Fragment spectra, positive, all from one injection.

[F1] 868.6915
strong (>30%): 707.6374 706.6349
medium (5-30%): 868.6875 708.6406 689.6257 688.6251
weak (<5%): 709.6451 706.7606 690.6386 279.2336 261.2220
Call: Best ion formula, uncertain: C50H94NO10+. This ion alone may not settle the call. Observed at 980 s.
Annotated peaks: m/z 868.6875 C50H94NO10+ (precursor); m/z 706.6349 C44H84NO5+ (loss of C6H10O5); m/z 688.6251 C44H82NO4+ (loss of C6H12O6)

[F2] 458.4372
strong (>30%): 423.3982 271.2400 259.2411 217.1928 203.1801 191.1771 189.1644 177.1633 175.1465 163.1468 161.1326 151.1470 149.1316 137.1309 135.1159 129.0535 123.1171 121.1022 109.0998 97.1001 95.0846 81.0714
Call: Ion C31H56NO+, likely [M+NH4]+ of C31H52O; structure open. Observed at 984 s.
Annotated peaks: m/z 423.3982 C31H51+ (loss of H2O + NH3); m/z 271.2400 C20H31+ (loss of C11H25NO); m/z 259.2411 C19H31+ (loss of C12H25NO); m/z 177.1633 C13H21+; m/z 175.1465 C13H19+; m/z 163.1468 C12H19+; m/z 161.1326 C12H17+; m/z 151.1470 C11H19+; m/z 109.0998 C8H13+; m/z 97.1001 C7H13+; m/z 95.0846 C7H11+

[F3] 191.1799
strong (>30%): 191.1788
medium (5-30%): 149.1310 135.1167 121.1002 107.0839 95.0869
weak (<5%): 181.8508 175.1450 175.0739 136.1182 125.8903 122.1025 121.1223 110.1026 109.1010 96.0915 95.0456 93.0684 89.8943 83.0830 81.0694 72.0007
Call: The ion is C14H23+. This scan alone may not settle the call. Observed at 986 s.
Structure candidates for C14H24O [M+H-H2O]+, most likely first: CC(C)=CC1(O)C2(C)CCC(C2)C1(C)C (8%); 2-methyl-4-(2,6,6-trimethylcyclohexen-1-yl)but-3-en-2-ol, CC1=C(C=CC(C)(C)O)C(C)(C)CCC1 (4%); 1,2,3,3,5,6-hexamethylbicyclo[2.2.2]oct-5-en-2-ol, CC1=C(C)C2(C)CCC1C(C)(C)C2(C)O (3%); none of these (85%)
Annotated peaks: m/z 191.1788 C14H23+ (precursor); m/z 109.1010 C8H13+ (loss of C6H10); m/z 81.0694 C6H9+ (loss of C8H14)

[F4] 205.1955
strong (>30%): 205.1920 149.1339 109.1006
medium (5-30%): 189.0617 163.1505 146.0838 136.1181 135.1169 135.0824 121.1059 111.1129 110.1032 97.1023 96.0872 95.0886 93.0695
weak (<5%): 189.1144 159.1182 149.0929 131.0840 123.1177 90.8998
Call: Small ions: 109.1006 C8H13+, 93.0695 C7H9+. Observed at 987 s.

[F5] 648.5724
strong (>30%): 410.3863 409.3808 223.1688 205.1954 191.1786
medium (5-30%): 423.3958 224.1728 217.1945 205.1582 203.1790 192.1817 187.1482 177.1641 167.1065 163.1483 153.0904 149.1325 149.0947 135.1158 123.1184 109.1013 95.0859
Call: Best ion formula, uncertain: C44H74NO2+. Observed at 987 s.
Annotated peaks: m/z 423.3958 C31H51+; m/z 409.3808 C30H49+; m/z 223.1688 C14H23O2+; m/z 217.1945 C16H25+; m/z 205.1954 C15H25+; m/z 205.1582 C14H21O+; m/z 203.1790 C15H23+; m/z 191.1786 C14H23+; m/z 187.1482 C14H19+; m/z 177.1641 C13H21+; m/z 167.1065 C10H15O2+; m/z 163.1483 C12H19+; m/z 153.0904 C9H13O2+; m/z 149.0947 C10H13O+; m/z 109.1013 C8H13+; m/z 95.0859 C7H11+

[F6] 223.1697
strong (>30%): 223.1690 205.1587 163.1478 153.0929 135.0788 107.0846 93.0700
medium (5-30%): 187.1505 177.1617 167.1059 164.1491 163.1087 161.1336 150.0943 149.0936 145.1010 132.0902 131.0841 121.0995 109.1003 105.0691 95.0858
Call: Best ion formula, uncertain: C14H23O2+. The call may need more than this one scan. Observed at 990 s.
Annotated peaks: m/z 223.1690 C14H23O2+ (precursor); m/z 205.1587 C14H21O+ (loss of H2O); m/z 167.1059 C10H15O2+ (loss of C4H8); m/z 163.1478 C12H19+ (loss of C2H4O2); m/z 145.1010 C11H13+ (loss of C3H10O2); m/z 109.1003 C8H13+ (loss of C6H10O2); m/z 107.0846 C8H11+ (loss of C6H12O2); m/z 105.0691 C8H9+ (loss of C6H14O2); m/z 95.0858 C7H11+ (loss of C7H12O2); m/z 93.0700 C7H9+ (loss of C7H14O2)

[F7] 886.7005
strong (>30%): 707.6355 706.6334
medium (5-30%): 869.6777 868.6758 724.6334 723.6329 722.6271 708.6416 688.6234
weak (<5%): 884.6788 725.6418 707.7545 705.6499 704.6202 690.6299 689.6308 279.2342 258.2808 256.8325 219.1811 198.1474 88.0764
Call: Likely the lipid HexCer 44:2;O5 (C50H95NO11, [M+H]+). Observed at 992 s.
Annotated peaks: m/z 722.6271 C44H84NO6+ (loss of C6H12O5); m/z 706.6334 C44H84NO5+ (loss of C6H12O6); m/z 688.6234 C44H82NO4+ (loss of C6H14O7)

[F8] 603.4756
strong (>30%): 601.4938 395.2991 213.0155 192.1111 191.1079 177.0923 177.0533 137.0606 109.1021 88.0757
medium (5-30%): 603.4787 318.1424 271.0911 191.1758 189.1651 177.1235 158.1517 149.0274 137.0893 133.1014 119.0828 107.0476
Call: Small ions: 133.1014 C10H13+, 88.0757 C4H10NO+. Observed at 993 s.

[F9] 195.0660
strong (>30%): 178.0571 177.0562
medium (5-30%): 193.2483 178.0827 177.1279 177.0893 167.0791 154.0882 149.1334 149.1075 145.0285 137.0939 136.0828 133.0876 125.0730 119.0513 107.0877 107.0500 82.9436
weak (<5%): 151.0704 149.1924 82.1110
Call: Ion C10H11O4+, likely [M+H]+ of C10H10O4; structure open. Much of the strong signal is not assigned to this ion. Observed at 993 s.

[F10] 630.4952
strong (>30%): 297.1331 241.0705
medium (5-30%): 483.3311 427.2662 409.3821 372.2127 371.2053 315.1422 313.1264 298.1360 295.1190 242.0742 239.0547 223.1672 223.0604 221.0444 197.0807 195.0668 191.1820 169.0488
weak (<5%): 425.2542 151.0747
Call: Ion C35H68NO8+, likely [M+NH4]+ of C35H64O8; structure open. Observed at 995 s.
Annotated peaks: m/z 315.1422 C15H23O7+; m/z 313.1264 C15H21O7+; m/z 297.1331 C15H21O6+; m/z 241.0705 C11H13O6+; m/z 239.0547 C11H11O6+; m/z 223.1672 C14H23O2+; m/z 223.0604 C11H11O5+; m/z 221.0444 C11H9O5+; m/z 197.0807 C10H13O4+; m/z 169.0488 C8H9O4+; m/z 151.0747 C9H11O2+

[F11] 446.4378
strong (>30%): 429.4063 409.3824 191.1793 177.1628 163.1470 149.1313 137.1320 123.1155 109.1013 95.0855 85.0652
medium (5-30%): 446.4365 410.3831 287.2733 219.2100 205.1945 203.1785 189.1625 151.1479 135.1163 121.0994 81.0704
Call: Ion C30H56NO+, likely [M+NH4]+ of C30H52O; structure open. Observed at 995 s.
Annotated peaks: m/z 446.4365 C30H56NO+ (precursor); m/z 429.4063 C30H53O+ (loss of NH3); m/z 287.2733 C21H35+ (loss of C9H21NO); m/z 219.2100 C16H27+; m/z 205.1945 C15H25+; m/z 203.1785 C15H23+; m/z 191.1793 C14H23+; m/z 189.1625 C14H21+; m/z 177.1628 C13H21+; m/z 163.1470 C12H19+; m/z 151.1479 C11H19+; m/z 137.1320 C10H17+; m/z 109.1013 C8H13+; m/z 95.0855 C7H11+; m/z 85.0652 C5H9O+; m/z 81.0704 C6H9+

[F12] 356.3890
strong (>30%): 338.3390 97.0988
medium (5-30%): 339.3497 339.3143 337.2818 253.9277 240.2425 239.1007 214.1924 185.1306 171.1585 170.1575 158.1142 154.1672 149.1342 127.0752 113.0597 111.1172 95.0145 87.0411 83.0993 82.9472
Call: Small ions: 127.0752 C7H11O2+, 113.0597 C6H9O2+, 111.1172 C8H15+. Observed at 996 s.

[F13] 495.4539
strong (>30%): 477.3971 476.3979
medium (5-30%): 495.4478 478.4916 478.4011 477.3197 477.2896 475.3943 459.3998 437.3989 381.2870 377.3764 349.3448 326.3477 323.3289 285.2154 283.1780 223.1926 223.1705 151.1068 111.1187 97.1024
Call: Best ion formula, uncertain: C30H59N2O3+. This ion alone may not settle the call. Much of the strong signal is not assigned to this ion. Observed at 997 s.

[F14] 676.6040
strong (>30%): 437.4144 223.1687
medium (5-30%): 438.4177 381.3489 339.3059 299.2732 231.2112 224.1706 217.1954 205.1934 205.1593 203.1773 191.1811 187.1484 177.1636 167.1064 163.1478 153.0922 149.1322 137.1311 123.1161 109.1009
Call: Ion C46H78NO2+, likely [M+NH4]+ of C46H74O2; structure open. Observed at 999 s.
Annotated peaks: m/z 437.4144 C32H53+; m/z 381.3489 C28H45+; m/z 299.2732 C22H35+; m/z 223.1687 C14H23O2+; m/z 217.1954 C16H25+; m/z 205.1934 C15H25+; m/z 187.1484 C14H19+; m/z 177.1636 C13H21+; m/z 167.1064 C10H15O2+; m/z 163.1478 C12H19+; m/z 137.1311 C10H17+; m/z 109.1009 C8H13+

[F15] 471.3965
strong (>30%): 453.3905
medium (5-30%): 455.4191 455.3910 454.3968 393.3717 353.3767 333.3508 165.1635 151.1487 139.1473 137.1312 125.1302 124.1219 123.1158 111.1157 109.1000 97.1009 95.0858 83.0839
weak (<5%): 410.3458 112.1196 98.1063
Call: Small ions: 165.1635 C12H21+, 139.1473 C10H19+, 137.1312 C10H17+, 111.1157 C8H15+, 109.1000 C8H13+, 97.1009 C7H13+, 95.0858 C7H11+. Observed at 1001 s.

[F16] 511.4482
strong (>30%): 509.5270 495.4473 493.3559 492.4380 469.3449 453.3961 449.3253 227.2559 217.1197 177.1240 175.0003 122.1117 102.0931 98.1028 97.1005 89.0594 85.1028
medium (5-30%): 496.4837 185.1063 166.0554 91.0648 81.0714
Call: Best ion formula, uncertain: C30H59N2O4+. This scan alone may not settle the call. Observed at 1005 s.

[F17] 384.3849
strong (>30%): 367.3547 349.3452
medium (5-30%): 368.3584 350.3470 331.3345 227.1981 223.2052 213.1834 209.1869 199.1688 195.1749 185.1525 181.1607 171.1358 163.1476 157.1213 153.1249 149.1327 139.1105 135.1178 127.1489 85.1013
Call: Ion C24H50NO2+, likely [M+NH4]+ of C24H46O2; structure open. Observed at 1008 s.
Annotated peaks: m/z 367.3547 C24H47O2+ (loss of NH3); m/z 349.3452 C24H45O+ (loss of H2O + NH3); m/z 331.3345 C24H43+ (loss of 2 H2O + NH3); m/z 213.1834 C13H25O2+ (loss of C11H25N); m/z 199.1688 C12H23O2+ (loss of C12H27N); m/z 185.1525 C11H21O2+ (loss of C13H29N); m/z 163.1476 C12H19+; m/z 157.1213 C9H17O2+; m/z 139.1105 C9H15O+; m/z 85.1013 C6H13+

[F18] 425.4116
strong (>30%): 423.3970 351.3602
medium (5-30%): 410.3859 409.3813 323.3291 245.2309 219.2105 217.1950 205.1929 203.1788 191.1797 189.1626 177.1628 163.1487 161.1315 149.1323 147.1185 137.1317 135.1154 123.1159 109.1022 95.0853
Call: Small ions: 161.1315 C12H17+, 137.1317 C10H17+, 95.0853 C7H11+. Observed at 1008 s.

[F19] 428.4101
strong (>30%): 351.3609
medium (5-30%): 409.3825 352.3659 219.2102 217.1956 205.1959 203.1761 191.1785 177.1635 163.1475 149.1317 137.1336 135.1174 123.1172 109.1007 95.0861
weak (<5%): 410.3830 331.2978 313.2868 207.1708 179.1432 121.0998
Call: Best ion formula, uncertain: C26H54NO3+. Observed at 1011 s.
Annotated peaks: m/z 351.3609 C24H47O+ (loss of C2H7NO2); m/z 219.2102 C16H27+; m/z 191.1785 C14H23+; m/z 179.1432 C12H19O+; m/z 177.1635 C13H21+; m/z 163.1475 C12H19+; m/z 109.1007 C8H13+; m/z 95.0861 C7H11+

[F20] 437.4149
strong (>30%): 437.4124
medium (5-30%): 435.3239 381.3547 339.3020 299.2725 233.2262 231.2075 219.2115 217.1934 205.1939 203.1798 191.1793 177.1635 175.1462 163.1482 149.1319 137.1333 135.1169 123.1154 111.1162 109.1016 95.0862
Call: Tentative formulas, best first: C32H53+ (61% of fragment height). Under C32H53+: peaks explained: 339.3020 C25H39+, 299.2725 C22H35+, 233.2262 C17H29+, 217.1934 C16H25+, 205.1939 C15H25+, 203.1798 C15H23+, 191.1793 C14H23+, 177.1635 C13H21+, 163.1482 C12H19+, 111.1162 C8H15+, 109.1016 C8H13+, 95.0862 C7H11+. Observed at 1013 s.

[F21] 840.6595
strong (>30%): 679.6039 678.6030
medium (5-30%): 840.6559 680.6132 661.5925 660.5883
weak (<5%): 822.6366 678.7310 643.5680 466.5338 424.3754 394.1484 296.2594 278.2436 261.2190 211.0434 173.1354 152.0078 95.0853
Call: Likely the lipid HexCer 42:3;O4 (C48H89NO10, [M+H]+). Observed at 1014 s.
Annotated peaks: m/z 840.6559 C48H90NO10+ (precursor); m/z 680.6132 C42H82NO5+ (loss of C6H8O5); m/z 678.6030 C42H80NO5+ (loss of C6H10O5); m/z 660.5883 C42H78NO4+ (loss of C6H12O6); m/z 211.0434 C6H11O8+

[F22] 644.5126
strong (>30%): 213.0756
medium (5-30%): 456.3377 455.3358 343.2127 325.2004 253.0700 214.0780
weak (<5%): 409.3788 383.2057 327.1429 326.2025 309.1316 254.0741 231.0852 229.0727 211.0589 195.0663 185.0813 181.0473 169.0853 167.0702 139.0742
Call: Best ion formula, uncertain: C36H70NO8+. Observed at 1020 s.
Annotated peaks: m/z 455.3358 C26H47O6+ (loss of C10H23NO2); m/z 325.2004 C18H29O5+; m/z 253.0700 C12H13O6+; m/z 213.0756 C10H13O5+

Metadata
Source: Euphorbia hirta
MS platform: Maxis II q-TOF
Study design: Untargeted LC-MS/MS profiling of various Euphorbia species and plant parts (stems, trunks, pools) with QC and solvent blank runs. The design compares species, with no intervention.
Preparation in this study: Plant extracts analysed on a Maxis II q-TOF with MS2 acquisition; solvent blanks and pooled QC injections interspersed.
Material: stem
Data set: Various plant parts
